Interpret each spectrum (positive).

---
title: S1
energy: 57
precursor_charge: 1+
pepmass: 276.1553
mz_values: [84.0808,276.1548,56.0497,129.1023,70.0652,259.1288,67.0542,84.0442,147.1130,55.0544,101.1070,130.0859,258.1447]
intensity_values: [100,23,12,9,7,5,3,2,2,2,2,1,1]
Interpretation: Tentatively lysylglutamic acid, NCCCCC(N)C(=O)NC(CCC(=O)O)C(=O)O or a related isomer (C11H21N3O5, [M+H]+). Estimated probability 0.54. tR 587 s.
Chance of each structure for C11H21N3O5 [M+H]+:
  lysylglutamic acid, NCCCCC(N)C(=O)NC(CCC(=O)O)C(=O)O, p=54%
  gamma-Glutamyllysine, NCCCCC(NC(=O)CCC(N)C(=O)O)C(=O)O, p=3%
  none of these, p=43%
Assigned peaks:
  56.0497 = C3H6N+
  70.0652 = C4H8N+
  84.0808 = C5H10N+
  129.1023 = C6H13N2O+
  259.1288 = C11H19N2O5+ (loss of NH3)
  276.1548 = precursor

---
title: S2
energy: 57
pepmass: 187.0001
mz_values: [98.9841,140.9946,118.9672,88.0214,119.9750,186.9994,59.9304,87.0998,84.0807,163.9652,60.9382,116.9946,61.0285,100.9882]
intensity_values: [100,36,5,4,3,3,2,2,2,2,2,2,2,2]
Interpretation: [M+H]+ of C3H7O7P, probably 3-phosphoglyceric acid, O=C(O)C(O)COP(=O)(O)O. Estimated probability 0.72. tR 587 s.
Chance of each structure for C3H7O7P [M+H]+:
  3-phosphoglyceric acid, O=C(O)C(O)COP(=O)(O)O, p=72%
  2-phosphoglyceric acid, O=C(O)C(CO)OP(=O)(O)O, p=7%
  none of these, p=21%
Assigned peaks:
  98.9841 = H4O4P+ (loss of C3H4O3)
  140.9946 = C2H6O5P+ (loss of CH2O2)
  186.9994 = precursor

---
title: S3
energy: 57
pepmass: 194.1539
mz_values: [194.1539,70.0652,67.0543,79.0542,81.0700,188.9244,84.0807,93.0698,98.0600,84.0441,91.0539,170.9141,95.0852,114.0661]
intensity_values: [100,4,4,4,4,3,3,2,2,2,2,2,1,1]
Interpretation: Likely formula C12H19NO ([M+H]+, ion C12H20NO+). Estimated probability 0.83. tR 590 s.
Chance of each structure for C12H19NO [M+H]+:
  1-azatricyclo[7.3.1.05,13]tridecan-2-one, O=C1CCC2CCCC3CCCN1C32, p=15%
  4-methyl-9-azatricyclo[7.3.0.03,5]dodecan-8-one, CC1C2CCC(=O)N3CCCC3CC12, p=6%
  C=CCC1CCCC(=O)N2CCCC12, p=5%
  none of these, p=74%
Assigned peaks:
  67.0543 = C5H7+
  70.0652 = C4H8N+
  79.0542 = C6H7+
  81.0700 = C6H9+
  84.0441 = C4H6NO+
  84.0807 = C5H10N+
  91.0539 = C7H7+
  93.0698 = C7H9+
  95.0852 = C7H11+ (loss of C5H9NO)
  98.0600 = C5H8NO+ (loss of C7H12)
  194.1539 = precursor

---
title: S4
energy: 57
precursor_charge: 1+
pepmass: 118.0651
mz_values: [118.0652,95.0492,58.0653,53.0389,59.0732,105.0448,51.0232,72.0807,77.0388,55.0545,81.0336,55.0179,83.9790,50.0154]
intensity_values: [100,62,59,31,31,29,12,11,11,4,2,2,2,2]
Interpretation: The ion is C8H8N+. tR 591 s.

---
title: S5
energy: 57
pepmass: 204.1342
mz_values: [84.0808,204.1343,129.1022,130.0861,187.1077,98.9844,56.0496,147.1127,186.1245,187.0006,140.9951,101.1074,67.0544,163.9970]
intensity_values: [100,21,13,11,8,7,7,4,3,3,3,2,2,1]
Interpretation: Tentatively GK dipeptide, NCCCCC(NC(=O)CN)C(=O)O or a related isomer (C8H17N3O3, [M+H]+). Estimated probability 0.52. tR 591 s.
Chance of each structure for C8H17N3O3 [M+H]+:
  GK dipeptide, NCCCCC(NC(=O)CN)C(=O)O, p=52%
  lysylglycine, NCCCCC(N)C(=O)NCC(=O)O, p=10%
  none of these, p=38%
Assigned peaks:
  56.0496 = C3H6N+
  84.0808 = C5H10N+
  129.1022 = C6H13N2O+ (loss of C2H5NO2)
  130.0861 = C6H12NO2+ (loss of C2H6N2O)
  147.1127 = C6H15N2O2+ (loss of C2H3NO)
  187.1077 = C8H15N2O3+ (loss of NH3)
  204.1343 = precursor

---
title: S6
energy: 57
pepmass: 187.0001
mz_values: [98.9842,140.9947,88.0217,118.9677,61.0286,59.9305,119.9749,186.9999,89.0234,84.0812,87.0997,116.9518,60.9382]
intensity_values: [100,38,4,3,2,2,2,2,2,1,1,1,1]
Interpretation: [M+H]+ of C3H7O7P, probably 3-phosphoglyceric acid, O=C(O)C(O)COP(=O)(O)O. Estimated probability 0.72. tR 592 s.
Chance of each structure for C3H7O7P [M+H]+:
  3-phosphoglyceric acid, O=C(O)C(O)COP(=O)(O)O, p=72%
  2-phosphoglyceric acid, O=C(O)C(CO)OP(=O)(O)O, p=7%
  none of these, p=21%
Assigned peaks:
  98.9842 = H4O4P+ (loss of C3H4O3)
  140.9947 = C2H6O5P+ (loss of CH2O2)
  186.9999 = precursor

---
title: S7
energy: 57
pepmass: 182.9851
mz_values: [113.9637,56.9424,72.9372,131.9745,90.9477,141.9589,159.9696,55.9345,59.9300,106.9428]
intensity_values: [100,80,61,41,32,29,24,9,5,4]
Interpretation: Reads as inorganic or metal-containing ion. Estimated probability 0.80. tR 593 s.

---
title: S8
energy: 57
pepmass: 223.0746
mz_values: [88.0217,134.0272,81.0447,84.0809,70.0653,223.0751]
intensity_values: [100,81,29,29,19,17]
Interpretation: [M+H]+ of C7H14N2O4S, probably Cystathionine, NC(CCSCC(N)C(=O)O)C(=O)O. Estimated probability 0.88. tR 595 s.
Chance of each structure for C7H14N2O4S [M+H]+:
  Cystathionine, NC(CCSCC(N)C(=O)O)C(=O)O, p=88%
  none of these, p=12%
Assigned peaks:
  70.0653 = C4H8N+
  81.0447 = C4H5N2+
  84.0809 = C5H10N+
  88.0217 = C3H6NS+
  134.0272 = C4H8NO2S+ (loss of C3H7NO2)
  223.0751 = precursor

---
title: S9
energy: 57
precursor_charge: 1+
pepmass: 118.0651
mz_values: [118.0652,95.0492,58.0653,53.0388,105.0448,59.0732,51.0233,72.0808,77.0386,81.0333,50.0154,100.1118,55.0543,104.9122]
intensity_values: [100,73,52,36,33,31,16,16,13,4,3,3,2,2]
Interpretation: The ion is C8H8N+. tR 595 s.

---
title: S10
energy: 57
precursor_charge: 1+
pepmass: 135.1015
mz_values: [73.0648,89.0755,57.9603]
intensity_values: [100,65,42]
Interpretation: Likely formula C6H14O3 ([M+H]+, ion C6H15O3+). tR 595 s.

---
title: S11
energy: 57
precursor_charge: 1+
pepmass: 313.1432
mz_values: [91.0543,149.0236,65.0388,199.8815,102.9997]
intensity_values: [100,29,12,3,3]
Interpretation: Likely Benzyl butyl phthalate, CCCCOC(=O)c1ccccc1C(=O)OCc1ccccc1 or a close isomer (C19H20O4, [M+H]+). Estimated probability 0.85. tR 596 s.
Chance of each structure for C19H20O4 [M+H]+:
  Benzyl butyl phthalate, CCCCOC(=O)c1ccccc1C(=O)OCc1ccccc1, p=85%
  none of these, p=15%
Assigned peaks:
  65.0388 = C5H5+
  91.0543 = C7H7+
  149.0236 = C8H5O3+

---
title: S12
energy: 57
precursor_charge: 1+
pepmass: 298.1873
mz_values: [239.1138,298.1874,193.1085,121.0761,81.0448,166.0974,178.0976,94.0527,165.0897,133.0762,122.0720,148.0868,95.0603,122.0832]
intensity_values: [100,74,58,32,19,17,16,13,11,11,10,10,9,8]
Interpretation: [M]+ of C13H24N5O3, probably Diphthamide, C[N+](C)(C)C(CCc1nc(CC(N)C(=O)O)c[nH]1)C(N)=O. Estimated probability 0.71. tR 596 s.
Chance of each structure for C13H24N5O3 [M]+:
  Diphthamide, C[N+](C)(C)C(CCc1nc(CC(N)C(=O)O)c[nH]1)C(N)=O, p=71%
  none of these, p=29%
Assigned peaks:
  81.0448 = C4H5N2+
  94.0527 = C5H6N2+•
  95.0603 = C5H7N2+
  121.0761 = C7H9N2+
  122.0720 = C6H8N3+
  133.0762 = C8H9N2+
  148.0868 = C8H10N3+
  165.0897 = C8H11N3O+•
  166.0974 = C8H12N3O+
  178.0976 = C9H12N3O+
  193.1085 = C9H13N4O+
  239.1138 = C10H15N4O3+ (piece *C(CCc1nc(CC(N)C(=O)O)c[nH]1)C(N)=O)
  298.1874 = precursor

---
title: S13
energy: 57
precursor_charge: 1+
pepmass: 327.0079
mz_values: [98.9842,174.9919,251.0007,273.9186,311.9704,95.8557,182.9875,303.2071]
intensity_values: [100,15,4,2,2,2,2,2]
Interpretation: Ion formula probably C9H19Cl3O4P+. Likely class: Organic phosphoric acids and derivatives. Estimated probability 0.88. tR 596 s.
Chance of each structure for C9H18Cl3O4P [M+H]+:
  Tris(1-chloro-2-propyl)phosphate, CC(CCl)OP(=O)(OC(C)CCl)OC(C)CCl, p=30%
  Tris(2-chloropropyl) phosphate, CC(Cl)COP(=O)(OCC(C)Cl)OCC(C)Cl, p=4%
  none of these, p=66%

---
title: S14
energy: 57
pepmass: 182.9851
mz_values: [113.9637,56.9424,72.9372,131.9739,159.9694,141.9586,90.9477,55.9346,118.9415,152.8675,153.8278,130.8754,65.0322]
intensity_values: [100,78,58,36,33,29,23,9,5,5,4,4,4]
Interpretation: Reads as inorganic or metal-containing ion. Estimated probability 0.80. tR 597 s.

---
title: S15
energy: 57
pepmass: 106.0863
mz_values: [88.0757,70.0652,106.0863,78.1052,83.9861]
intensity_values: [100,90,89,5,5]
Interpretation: Likely Diethanolamine, OCCNCCO or a close isomer (C4H11NO2, [M+H]+). Likely class: Organonitrogen compounds. Estimated probability 0.81. tR 598 s.
Chance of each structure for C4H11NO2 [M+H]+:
  Diethanolamine, OCCNCCO, p=46%
  none of these, p=54%
Assigned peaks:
  70.0652 = C4H8N+ (loss of 2 H2O)
  88.0757 = C4H10NO+ (loss of H2O)
  106.0863 = precursor

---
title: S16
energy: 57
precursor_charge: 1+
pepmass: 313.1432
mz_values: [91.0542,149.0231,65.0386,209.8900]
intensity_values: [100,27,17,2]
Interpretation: Likely Benzyl butyl phthalate, CCCCOC(=O)c1ccccc1C(=O)OCc1ccccc1 or a close isomer (C19H20O4, [M+H]+). Estimated probability 0.85. tR 600 s.
Chance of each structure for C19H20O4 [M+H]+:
  Benzyl butyl phthalate, CCCCOC(=O)c1ccccc1C(=O)OCc1ccccc1, p=85%
  none of these, p=15%
Assigned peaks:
  65.0386 = C5H5+
  91.0542 = C7H7+
  149.0231 = C8H5O3+

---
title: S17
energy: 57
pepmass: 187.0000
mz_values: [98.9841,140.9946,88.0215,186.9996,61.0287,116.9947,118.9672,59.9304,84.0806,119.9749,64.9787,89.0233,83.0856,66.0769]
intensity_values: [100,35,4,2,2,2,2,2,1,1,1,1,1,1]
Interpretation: [M+H]+ of C3H7O7P, probably 3-phosphoglyceric acid, O=C(O)C(O)COP(=O)(O)O. Likely class: Organooxygen compounds. Estimated probability 0.72. tR 600 s.
Chance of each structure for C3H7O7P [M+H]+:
  3-phosphoglyceric acid, O=C(O)C(O)COP(=O)(O)O, p=72%
  2-phosphoglyceric acid, O=C(O)C(CO)OP(=O)(O)O, p=7%
  none of these, p=21%
Assigned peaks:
  98.9841 = H4O4P+ (loss of C3H4O3)
  140.9946 = C2H6O5P+ (loss of CH2O2)
  186.9996 = precursor

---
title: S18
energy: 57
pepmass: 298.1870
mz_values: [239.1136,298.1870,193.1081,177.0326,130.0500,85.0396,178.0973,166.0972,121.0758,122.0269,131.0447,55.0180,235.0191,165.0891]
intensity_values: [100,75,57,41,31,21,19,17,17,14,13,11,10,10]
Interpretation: [M]+ of C13H24N5O3; best candidate, uncertain: Diphthamide, C[N+](C)(C)C(CCc1nc(CC(N)C(=O)O)c[nH]1)C(N)=O. A better scan would help confirm this. Estimated probability 0.67. tR 601 s.
Chance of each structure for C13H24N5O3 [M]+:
  Diphthamide, C[N+](C)(C)C(CCc1nc(CC(N)C(=O)O)c[nH]1)C(N)=O, p=67%
  none of these, p=33%
Assigned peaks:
  55.0180 = C3H3O+
  85.0396 = C3H5N2O+
  121.0758 = C7H9N2+
  130.0500 = C5H8NO3+
  131.0447 = C4H7N2O3+
  166.0972 = C8H12N3O+
  178.0973 = C9H12N3O+
  193.1081 = C9H13N4O+
  239.1136 = C10H15N4O3+ (loss of C3H9N)
  298.1870 = precursor

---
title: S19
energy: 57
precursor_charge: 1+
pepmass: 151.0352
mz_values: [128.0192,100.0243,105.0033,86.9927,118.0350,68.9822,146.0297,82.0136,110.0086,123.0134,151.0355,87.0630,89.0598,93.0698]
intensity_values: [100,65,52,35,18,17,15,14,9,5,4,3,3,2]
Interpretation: Reads as magnesium adduct ion (MgC5H7N2O2+). Estimated probability 0.79. tR 601 s.

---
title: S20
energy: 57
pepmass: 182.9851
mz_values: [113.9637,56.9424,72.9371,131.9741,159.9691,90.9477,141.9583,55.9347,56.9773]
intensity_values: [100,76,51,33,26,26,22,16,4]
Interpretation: Reads as inorganic or metal-containing ion. Estimated probability 0.80. tR 602 s.

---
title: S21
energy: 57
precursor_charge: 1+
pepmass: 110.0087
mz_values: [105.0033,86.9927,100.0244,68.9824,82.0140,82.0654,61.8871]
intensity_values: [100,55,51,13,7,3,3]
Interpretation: Reads as magnesium adduct ion (MgC3H4NO2+). Estimated probability 0.97. tR 603 s.

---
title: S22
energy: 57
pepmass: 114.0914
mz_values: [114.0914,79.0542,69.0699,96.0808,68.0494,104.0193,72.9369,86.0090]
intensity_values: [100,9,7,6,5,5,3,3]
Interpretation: Likely formula C6H11NO ([M+H]+, ion C6H12NO+). Estimated probability 0.78. tR 603 s.
Chance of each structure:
  Caprolactam, OC1=NCCCCC1 as [M+H]+, p=28%
  Aminocaproic acid, NCCCCCC(=O)O as [M+H-H2O]+, p=6%
  none of these, p=66%
Assigned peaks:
  68.0494 = C4H6N+ (loss of C2H6O)
  69.0699 = C5H9+ (loss of CH3NO)
  79.0542 = C6H7+ (loss of H2O + NH3)
  96.0808 = C6H10N+ (loss of H2O)
  114.0914 = precursor

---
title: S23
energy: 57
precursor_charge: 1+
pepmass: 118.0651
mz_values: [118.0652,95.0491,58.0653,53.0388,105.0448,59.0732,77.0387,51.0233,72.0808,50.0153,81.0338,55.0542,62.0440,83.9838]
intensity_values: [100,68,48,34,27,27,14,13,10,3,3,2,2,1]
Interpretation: The ion is C8H8N+. tR 604 s.

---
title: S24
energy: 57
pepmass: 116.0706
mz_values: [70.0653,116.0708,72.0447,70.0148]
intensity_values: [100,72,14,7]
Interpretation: Likely formula C5H9NO2 ([M+H]+, ion C5H10NO2+). Likely class: Carboxylic acids and derivatives. Estimated probability 0.81. tR 604 s.
Chance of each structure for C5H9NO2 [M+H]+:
  Proline, O=C(O)C1CCCN1, p=32%
  Allylglycine, C=CCC(N)C(=O)O, p=3%
  none of these, p=65%
Assigned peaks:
  70.0653 = C4H8N+ (loss of CH2O2)
  72.0447 = C3H6NO+ (loss of C2H4O)
  116.0708 = precursor

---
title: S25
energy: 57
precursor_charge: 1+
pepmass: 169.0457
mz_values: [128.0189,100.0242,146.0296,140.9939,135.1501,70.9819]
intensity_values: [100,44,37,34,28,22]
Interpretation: Reads as magnesium adduct ion (MgC5H9N2O3+). Estimated probability 0.55. tR 604 s.

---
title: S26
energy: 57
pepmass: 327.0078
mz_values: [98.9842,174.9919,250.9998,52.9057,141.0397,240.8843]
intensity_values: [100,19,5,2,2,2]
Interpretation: Ion formula probably C9H19Cl3O4P+. Estimated probability 0.88. tR 604 s.
Chance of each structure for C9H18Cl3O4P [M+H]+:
  Tris(1-chloro-2-propyl)phosphate, CC(CCl)OP(=O)(OC(C)CCl)OC(C)CCl, p=30%
  Tris(2-chloropropyl) phosphate, CC(Cl)COP(=O)(OCC(C)Cl)OCC(C)Cl, p=4%
  none of these, p=66%

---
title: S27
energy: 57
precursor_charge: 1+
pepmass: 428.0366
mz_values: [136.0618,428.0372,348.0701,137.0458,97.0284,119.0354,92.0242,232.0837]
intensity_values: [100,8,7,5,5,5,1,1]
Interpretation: [M+H]+ of C10H15N5O10P2; best candidate, uncertain: Adenosine 5'-diphosphate, Nc1ncnc2c1ncn2C1OC(COP(=O)(O)OP(=O)(O)O)C(O)C1O. Estimated probability 0.69. tR 604 s.
Chance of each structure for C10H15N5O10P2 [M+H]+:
  Adenosine 5'-diphosphate, Nc1ncnc2c1ncn2C1OC(COP(=O)(O)OP(=O)(O)O)C(O)C1O, p=69%
  Adenosine 3',5'-diphosphate, Nc1ncnc2c1ncn2C1OC(COP(=O)(O)O)C(OP(=O)(O)O)C1O, p=5%
  none of these, p=26%
Assigned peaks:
  97.0284 = C5H5O2+
  119.0354 = C5H3N4+
  136.0618 = C5H6N5+
  137.0458 = C5H5N4O+
  348.0701 = C10H15N5O7P+ (loss of HPO3)
  428.0372 = precursor

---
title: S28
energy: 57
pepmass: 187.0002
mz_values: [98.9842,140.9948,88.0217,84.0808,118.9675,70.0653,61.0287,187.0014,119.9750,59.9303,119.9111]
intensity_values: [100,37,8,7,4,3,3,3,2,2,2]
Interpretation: [M+H]+ of C3H7O7P, probably 3-phosphoglyceric acid, O=C(O)C(O)COP(=O)(O)O. Estimated probability 0.72. tR 605 s.
Chance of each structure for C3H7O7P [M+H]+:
  3-phosphoglyceric acid, O=C(O)C(O)COP(=O)(O)O, p=72%
  2-phosphoglyceric acid, O=C(O)C(CO)OP(=O)(O)O, p=7%
  none of these, p=21%
Assigned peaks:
  98.9842 = H4O4P+ (loss of C3H4O3)
  140.9948 = C2H6O5P+ (loss of CH2O2)
  187.0014 = precursor

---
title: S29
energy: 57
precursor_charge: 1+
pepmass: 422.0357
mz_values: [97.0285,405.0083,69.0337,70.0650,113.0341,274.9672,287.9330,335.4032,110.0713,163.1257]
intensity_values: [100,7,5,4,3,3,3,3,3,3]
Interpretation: [M+NH4]+ of C9H14N2O12P2, probably Uridine 5'-diphosphate, O=c1ccn(C2OC(COP(=O)(O)OP(=O)(O)O)C(O)C2O)c(=O)[nH]1. Estimated probability 0.85. tR 606 s.
Chance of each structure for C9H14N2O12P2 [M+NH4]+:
  Uridine 5'-diphosphate, O=c1ccn(C2OC(COP(=O)(O)OP(=O)(O)O)C(O)C2O)c(=O)[nH]1, p=85%
  none of these, p=15%
Assigned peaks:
  69.0337 = C4H5O+
  97.0285 = C5H5O2+
  405.0083 = C9H15N2O12P2+ (loss of NH3)

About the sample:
Species: Homo sapiens
Instrument: Thermo Q Exactive HF hybrid Orbitrap
Material: A549 cells
Treatment: mock infection (DMEM only)
Time: 4 days
Strain: A549
Sample: genotype: Human
Study: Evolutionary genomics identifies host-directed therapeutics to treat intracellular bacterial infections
